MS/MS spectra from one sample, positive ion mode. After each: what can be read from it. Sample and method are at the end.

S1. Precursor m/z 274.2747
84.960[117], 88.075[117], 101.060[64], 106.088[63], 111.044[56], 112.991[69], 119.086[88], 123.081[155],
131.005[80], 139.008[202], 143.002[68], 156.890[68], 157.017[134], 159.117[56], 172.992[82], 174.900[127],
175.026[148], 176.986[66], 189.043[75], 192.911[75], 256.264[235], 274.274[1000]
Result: Mass differences fit H2O to 256.264. Assigned ions: 256.264 C16H34NO+, 101.060 C5H9O2+, 88.075 C4H10NO+. Tentative composition C16H36NO2+. Observed at 796 s.

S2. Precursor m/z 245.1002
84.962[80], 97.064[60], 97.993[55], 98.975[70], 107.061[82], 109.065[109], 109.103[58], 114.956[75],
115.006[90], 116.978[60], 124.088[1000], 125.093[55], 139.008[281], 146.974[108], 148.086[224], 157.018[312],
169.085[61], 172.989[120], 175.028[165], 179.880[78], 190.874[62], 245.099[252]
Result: No formula scored well. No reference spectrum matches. Observed at 799 s.

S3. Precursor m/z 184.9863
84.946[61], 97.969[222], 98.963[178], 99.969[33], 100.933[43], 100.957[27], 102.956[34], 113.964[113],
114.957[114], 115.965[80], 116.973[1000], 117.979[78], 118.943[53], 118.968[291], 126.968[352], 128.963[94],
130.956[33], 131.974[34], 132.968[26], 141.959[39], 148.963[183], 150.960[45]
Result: Reads as inorganic or metal-containing ion. Confidence 0.80. Observed at 794 s.

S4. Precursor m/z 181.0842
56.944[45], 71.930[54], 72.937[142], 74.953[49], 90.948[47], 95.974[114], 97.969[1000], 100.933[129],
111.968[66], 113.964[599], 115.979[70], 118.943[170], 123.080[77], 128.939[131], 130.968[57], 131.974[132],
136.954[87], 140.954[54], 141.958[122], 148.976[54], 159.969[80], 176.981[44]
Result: Reads as inorganic or metal-containing ion. Confidence 0.80. Observed at 802 s.

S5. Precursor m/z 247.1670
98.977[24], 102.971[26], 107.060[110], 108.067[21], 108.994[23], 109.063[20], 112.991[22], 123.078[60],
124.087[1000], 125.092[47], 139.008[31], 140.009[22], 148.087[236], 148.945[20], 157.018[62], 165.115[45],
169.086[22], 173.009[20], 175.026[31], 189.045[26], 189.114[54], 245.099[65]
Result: Assigned ions: 148.087 C8H10N3+, 124.087 C6H10N3+, 107.060 C6H7N2+. Tentative composition C12H19N6+. Confidence 0.74. Observed at 797 s.

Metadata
Sample origin: Homo sapiens
MS platform: maXis
Preparation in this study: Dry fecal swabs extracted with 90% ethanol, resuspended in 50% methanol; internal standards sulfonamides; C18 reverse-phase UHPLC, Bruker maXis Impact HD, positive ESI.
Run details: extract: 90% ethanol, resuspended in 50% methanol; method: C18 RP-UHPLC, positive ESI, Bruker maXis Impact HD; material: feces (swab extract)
Dataset: feeding study
